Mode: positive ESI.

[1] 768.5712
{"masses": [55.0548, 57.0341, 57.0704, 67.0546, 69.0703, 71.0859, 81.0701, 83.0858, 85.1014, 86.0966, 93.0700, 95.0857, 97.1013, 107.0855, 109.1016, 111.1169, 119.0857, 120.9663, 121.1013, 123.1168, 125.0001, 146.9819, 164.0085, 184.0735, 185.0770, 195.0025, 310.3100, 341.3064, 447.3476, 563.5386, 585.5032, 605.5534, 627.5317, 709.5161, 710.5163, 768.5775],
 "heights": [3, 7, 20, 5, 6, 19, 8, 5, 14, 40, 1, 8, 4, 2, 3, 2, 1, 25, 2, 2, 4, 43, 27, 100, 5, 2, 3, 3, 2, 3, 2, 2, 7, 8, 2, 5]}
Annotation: Small ions: 86.0966 C5H12N+, 71.0859 C5H11+, 57.0704 C4H9+. tR 7.7 min.

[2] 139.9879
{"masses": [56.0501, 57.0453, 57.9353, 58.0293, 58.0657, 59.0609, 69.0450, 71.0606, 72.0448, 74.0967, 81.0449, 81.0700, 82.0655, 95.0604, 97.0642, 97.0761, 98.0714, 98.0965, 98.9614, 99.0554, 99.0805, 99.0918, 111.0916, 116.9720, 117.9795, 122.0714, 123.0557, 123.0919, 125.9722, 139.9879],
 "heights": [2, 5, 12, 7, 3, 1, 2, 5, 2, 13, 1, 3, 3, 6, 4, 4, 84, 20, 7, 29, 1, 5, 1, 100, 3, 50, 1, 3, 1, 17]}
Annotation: Likely inorganic or metal-containing ion. A better scan would help confirm this. (p = 0.78). tR 7.6 min.

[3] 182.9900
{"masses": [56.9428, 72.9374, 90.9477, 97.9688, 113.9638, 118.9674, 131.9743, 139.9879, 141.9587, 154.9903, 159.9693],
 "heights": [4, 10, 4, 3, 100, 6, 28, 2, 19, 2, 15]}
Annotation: Likely inorganic or metal-containing ion. (p = 0.80). tR 7.7 min.

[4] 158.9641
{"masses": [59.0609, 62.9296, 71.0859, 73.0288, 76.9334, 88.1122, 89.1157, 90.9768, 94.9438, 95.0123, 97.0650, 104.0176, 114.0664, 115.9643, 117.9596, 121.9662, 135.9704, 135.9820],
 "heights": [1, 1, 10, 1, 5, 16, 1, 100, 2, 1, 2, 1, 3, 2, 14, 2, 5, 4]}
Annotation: Likely inorganic or metal-containing ion. (p = 0.80). tR 7.7 min.

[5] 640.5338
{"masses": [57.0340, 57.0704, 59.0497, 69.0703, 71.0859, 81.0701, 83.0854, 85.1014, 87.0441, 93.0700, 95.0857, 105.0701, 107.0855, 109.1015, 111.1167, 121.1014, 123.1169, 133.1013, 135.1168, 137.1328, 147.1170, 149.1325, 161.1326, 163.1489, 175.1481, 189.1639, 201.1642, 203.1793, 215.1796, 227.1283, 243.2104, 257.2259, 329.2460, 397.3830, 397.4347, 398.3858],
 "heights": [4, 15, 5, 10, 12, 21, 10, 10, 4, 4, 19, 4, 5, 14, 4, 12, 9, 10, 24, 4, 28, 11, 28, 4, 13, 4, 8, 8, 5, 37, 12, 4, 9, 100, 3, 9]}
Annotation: Ion C41H70NO4+, likely [M+NH4]+ of C41H66O4; structure open. (p = 0.81). tR 7.5 min.

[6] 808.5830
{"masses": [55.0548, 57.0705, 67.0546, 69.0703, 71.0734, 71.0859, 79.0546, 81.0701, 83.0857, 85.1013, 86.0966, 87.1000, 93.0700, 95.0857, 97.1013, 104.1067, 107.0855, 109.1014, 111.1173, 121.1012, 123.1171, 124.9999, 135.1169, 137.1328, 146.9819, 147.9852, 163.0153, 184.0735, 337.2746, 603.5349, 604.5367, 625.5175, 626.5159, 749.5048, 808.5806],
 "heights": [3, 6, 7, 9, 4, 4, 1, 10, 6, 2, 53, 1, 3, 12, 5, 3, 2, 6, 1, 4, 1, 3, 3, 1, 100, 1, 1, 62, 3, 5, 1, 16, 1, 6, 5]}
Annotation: Ion C44H84NNaO8P+, likely [M+Na]+ of C44H84NO8P; structure open. Likely class: Glycerophospholipids. (p = 0.74). tR 7.7 min.

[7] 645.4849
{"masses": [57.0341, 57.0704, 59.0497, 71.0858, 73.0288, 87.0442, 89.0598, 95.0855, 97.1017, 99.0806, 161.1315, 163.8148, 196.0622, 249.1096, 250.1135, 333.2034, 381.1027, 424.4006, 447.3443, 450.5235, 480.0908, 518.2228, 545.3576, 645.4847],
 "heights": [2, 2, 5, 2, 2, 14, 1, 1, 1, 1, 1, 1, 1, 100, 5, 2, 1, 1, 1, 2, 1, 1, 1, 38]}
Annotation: Ion C41H66NaO4+, likely [M+Na]+ of C41H66O4; structure open. Another ion of the same compound would help confirm this. (p = 0.74). tR 7.6 min.

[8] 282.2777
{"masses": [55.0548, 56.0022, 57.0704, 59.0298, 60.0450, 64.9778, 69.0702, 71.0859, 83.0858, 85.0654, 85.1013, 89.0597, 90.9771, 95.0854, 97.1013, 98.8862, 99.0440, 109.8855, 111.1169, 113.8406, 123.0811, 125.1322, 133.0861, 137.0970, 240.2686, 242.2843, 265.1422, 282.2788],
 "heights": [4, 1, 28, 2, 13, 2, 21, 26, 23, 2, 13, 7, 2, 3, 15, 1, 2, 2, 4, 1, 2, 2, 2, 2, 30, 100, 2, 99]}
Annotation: Best ion formula, uncertain: C18H36NO+. (p = 0.61). tR 7.7 min.
Ranked candidates for C18H37NO2 [M+H-H2O]+: N-[(2S,3R)-3-hydroxyhexadecan-2-yl]acetamide, CCCCCCCCCCCCCC(O)C(C)NC(C)=O (0.13) | N-(16-hydroxyhexadecyl)acetamide, CC(=O)NCCCCCCCCCCCCCCCCO (0.05) | N-(1-hydroxyhexadecan-2-yl)acetamide, CCCCCCCCCCCCCCC(CO)NC(C)=O (0.03) | not listed (0.79)

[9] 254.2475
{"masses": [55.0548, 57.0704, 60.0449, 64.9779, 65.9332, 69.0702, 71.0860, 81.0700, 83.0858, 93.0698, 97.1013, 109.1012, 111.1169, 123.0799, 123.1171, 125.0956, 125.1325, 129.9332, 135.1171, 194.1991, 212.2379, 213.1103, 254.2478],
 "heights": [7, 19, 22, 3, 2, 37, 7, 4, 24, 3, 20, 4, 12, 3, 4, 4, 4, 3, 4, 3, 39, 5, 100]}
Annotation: Precursor loses C2H2O to 212.2379. Ion C16H32NO+, likely [M+H]+ of C16H31NO; structure open. (p = 0.79). tR 7.6 min.

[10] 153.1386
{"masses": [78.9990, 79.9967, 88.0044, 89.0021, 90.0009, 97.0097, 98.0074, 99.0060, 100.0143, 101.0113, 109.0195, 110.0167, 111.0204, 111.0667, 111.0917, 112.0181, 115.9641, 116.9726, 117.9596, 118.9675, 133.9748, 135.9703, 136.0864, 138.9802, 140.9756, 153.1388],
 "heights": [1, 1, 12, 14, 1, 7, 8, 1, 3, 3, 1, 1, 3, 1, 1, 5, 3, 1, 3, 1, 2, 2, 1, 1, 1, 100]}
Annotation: Best ion formula, uncertain: C9H17N2+. A better scan would help confirm this. tR 7.7 min.

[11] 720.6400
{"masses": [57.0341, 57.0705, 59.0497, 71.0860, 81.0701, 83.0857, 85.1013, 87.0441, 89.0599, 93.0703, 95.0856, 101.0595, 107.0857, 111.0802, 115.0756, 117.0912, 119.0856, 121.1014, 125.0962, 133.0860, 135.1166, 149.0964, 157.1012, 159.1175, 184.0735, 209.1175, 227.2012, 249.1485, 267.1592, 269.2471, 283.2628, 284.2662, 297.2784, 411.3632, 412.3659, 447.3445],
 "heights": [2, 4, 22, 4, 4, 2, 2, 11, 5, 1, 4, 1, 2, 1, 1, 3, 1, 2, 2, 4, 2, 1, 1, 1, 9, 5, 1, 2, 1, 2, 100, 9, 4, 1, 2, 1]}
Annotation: Tentatively CCCCCCCCCCCCCCCC(=O)OCCOCCOCCOCCOCCOCCOCCCCCCCCCCCCC or a related isomer (C41H82O8, [M+NH4]+). (p = 0.51). tR 7.5 min.
Ranked candidates for C41H82O8 [M+NH4]+: CCCCCCCCCCCCCCCC(=O)OCCOCCOCCOCCOCCOCCOCCCCCCCCCCCCC (0.51) | not listed (0.49)

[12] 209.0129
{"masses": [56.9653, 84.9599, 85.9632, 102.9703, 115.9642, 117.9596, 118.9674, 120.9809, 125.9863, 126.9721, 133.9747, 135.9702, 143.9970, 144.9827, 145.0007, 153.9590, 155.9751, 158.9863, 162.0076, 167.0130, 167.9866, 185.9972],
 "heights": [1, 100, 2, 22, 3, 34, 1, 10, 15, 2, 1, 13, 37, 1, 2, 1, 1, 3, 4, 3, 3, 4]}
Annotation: Likely inorganic or metal-containing ion. (p = 0.80). tR 7.7 min.

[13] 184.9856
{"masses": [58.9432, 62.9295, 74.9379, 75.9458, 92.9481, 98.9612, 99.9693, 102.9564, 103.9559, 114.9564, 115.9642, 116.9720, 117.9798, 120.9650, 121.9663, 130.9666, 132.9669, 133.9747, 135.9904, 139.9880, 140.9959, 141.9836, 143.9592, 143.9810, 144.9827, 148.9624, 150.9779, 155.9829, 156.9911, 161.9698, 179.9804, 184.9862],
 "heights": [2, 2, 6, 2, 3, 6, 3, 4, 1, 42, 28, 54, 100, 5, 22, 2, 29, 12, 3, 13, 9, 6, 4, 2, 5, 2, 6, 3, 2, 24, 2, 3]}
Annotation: Likely inorganic or metal-containing ion. (p = 0.80). tR 7.5 min.

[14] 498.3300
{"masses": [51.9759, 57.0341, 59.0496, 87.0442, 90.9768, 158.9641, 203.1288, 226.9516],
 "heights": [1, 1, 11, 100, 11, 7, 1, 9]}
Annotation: Ion C23H48NO10+, likely [M+NH4]+ of C23H44O10; structure open. (p = 0.74). tR 7.6 min.
Ranked candidates for C23H44O10 [M+NH4]+: CC(=O)OCCOCC(C)OCC(C)OCC(C)OCC(C)OCC(C)OCCOC(C)=O (in silico) (0.06) | CC(COC(C)COC(C)COC(C)COC(C)COC(C)COC(C)COC=O)OC=O (in silico) (0.05) | not listed (0.89)

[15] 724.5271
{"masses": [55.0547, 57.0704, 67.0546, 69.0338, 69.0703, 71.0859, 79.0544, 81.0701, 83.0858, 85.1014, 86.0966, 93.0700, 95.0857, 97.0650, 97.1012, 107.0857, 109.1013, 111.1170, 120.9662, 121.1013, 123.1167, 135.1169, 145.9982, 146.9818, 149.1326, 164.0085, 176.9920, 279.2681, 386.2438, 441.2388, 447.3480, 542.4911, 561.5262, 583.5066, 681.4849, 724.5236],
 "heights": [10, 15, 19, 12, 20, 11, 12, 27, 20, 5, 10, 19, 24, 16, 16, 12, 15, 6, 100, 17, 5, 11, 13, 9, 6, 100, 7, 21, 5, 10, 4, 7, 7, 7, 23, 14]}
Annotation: Best ion formula, uncertain: C41H75NO7P+. Likely class: Glycerophospholipids. A better scan would help confirm this. (p = 0.88). tR 7.7 min.

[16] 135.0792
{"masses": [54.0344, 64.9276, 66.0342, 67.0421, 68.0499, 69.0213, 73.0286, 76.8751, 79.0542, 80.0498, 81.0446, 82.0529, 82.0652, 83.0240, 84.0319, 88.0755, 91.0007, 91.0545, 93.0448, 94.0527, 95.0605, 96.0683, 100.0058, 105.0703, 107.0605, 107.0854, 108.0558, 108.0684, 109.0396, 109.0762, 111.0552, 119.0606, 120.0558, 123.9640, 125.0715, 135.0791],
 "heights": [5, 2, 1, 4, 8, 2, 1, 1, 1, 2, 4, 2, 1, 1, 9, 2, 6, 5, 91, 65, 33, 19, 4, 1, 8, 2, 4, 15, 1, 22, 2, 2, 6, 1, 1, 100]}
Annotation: Precursor loses HCN to 108.0684. Small ions: 95.0605 C5H7N2+, 93.0448 C5H5N2+, 68.0499 C4H6N+. tR 7.6 min.

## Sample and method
Organism: Homo sapiens
Acquired on: Q Exactive
Method: C18 positive ESI, Q Exactive
Material: arm skin
Extract: ethanol-water (9:1)
Clinical group: healthy
Data set: Amerindians UrbanizationGradient
